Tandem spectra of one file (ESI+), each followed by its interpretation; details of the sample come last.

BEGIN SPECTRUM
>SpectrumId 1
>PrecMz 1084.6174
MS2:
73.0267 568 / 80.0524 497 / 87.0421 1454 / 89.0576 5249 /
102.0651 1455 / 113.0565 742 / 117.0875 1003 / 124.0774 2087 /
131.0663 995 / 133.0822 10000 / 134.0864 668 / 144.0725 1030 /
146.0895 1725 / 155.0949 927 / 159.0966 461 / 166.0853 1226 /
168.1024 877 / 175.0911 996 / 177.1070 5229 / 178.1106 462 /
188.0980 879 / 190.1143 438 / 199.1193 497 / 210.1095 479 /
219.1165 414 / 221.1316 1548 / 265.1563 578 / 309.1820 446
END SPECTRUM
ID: Fragments with one fitting formula: 124.0774 C7H10NO+, 73.0267 C3H5O2+. Eluted at 5.6 min.

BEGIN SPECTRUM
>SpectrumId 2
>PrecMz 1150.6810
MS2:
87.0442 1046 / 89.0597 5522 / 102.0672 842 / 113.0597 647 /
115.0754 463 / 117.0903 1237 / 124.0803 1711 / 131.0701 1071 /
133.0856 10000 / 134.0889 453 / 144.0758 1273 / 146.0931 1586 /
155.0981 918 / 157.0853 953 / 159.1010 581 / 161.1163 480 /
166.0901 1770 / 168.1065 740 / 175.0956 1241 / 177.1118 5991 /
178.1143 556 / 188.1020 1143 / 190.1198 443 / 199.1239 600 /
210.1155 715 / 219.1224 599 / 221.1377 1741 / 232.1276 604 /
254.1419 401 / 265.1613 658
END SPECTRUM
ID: Fragments with one fitting formula: 89.0597 C4H9O2+, 87.0442 C4H7O2+. Often a marker: 89.0597 (polyethylene glycol unit); isomers are possible. Eluted at 5.7 min.

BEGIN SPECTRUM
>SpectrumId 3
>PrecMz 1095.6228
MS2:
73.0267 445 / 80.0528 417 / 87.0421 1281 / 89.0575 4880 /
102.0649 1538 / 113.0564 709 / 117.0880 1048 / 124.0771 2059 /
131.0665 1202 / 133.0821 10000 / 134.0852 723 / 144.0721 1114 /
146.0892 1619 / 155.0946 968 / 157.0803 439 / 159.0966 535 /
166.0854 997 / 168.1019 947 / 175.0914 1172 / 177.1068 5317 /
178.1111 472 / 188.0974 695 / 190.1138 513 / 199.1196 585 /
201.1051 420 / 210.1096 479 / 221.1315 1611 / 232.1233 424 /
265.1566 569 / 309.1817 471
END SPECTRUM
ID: Best ion formula, uncertain: C48H96NaO25+. Another ion of the same compound would help confirm this. Some main peaks are unassigned, so the spectrum may be mixed. Eluted at 5.6 min.

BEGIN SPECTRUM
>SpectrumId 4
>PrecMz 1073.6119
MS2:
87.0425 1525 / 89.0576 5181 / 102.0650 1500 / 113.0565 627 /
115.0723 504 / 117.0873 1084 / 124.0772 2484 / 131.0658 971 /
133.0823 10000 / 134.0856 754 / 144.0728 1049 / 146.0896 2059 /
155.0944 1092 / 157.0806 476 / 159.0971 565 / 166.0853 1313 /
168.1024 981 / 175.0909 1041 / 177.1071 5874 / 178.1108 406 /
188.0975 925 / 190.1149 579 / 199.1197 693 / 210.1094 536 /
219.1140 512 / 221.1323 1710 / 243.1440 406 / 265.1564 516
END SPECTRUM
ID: Fragments with one fitting formula: 124.0772 C7H10NO+, 87.0425 C4H7O2+. Eluted at 5.6 min.

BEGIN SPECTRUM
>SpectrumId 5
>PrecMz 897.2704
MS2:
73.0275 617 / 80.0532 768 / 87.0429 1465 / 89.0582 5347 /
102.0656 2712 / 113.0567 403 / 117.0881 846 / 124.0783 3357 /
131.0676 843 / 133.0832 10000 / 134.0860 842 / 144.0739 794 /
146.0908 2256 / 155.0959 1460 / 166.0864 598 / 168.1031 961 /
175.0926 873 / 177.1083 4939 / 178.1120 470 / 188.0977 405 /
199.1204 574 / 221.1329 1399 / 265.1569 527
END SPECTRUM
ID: Fragments with one fitting formula: 146.0908 C5H12N3O2+, 89.0582 C4H9O2+, 87.0429 C4H7O2+, 73.0275 C3H5O2+. Often a marker: 89.0582 (polyethylene glycol unit); isomers are possible. Eluted at 5.5 min.

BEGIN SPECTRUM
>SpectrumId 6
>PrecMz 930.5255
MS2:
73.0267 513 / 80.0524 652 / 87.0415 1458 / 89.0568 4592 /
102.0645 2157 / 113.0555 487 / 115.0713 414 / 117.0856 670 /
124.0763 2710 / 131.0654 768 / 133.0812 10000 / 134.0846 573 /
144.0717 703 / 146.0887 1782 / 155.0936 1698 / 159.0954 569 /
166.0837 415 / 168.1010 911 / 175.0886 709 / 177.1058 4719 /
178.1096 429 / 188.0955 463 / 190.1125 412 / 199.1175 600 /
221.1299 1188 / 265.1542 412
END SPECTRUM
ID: Fragments with one fitting formula: 102.0645 C3H8N3O+, 73.0267 C3H5O2+. Eluted at 5.5 min.

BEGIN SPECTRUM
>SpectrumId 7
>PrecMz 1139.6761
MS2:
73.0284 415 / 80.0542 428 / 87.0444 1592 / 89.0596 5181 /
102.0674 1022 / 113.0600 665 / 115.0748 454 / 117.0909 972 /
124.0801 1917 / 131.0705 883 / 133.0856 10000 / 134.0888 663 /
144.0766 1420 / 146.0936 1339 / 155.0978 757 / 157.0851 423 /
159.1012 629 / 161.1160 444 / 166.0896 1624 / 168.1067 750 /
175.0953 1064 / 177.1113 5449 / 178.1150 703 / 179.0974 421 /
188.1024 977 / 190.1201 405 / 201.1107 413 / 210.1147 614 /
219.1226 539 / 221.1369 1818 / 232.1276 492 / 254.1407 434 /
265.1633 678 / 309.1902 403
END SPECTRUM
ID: Fragments with one fitting formula: 89.0596 C4H9O2+, 87.0444 C4H7O2+. Often a marker: 89.0596 (polyethylene glycol unit); isomers are possible. Eluted at 5.6 min.

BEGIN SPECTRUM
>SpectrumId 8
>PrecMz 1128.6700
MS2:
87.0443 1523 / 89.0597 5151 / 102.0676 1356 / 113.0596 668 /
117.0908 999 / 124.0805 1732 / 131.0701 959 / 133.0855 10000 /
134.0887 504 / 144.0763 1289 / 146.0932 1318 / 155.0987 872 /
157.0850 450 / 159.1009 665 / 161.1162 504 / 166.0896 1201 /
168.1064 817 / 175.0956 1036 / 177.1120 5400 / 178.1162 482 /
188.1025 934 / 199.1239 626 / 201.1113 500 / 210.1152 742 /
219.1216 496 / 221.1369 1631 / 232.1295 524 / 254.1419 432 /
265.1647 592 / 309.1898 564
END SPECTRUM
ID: Best ion formula, uncertain: C49H103NNaO25+. Another ion of the same compound would help confirm this. (p = 0.72). Eluted at 5.6 min.
Peak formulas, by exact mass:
87.0443: C4H7O2+
89.0597: C4H9O2+
113.0596: C6H9O2+
117.0908: C6H13O2+
131.0701: C6H11O3+
133.0855: C6H13O3+
159.1009: C8H15O3+
161.1162: C8H17O3+
175.0956: C8H15O4+
177.1120: C8H17O4+
219.1216: C10H19O5+
221.1369: C10H21O5+
265.1647: C12H25O6+
309.1898: C14H29O7+

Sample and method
Source given for the study: Homo sapiens
Mass spectrometer: maXis
Study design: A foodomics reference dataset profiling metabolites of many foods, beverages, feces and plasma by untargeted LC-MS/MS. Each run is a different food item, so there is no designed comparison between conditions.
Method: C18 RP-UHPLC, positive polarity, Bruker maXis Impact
Extract: ethanol
Title: CIAO C18-LC-MS/MS Positive Polarity
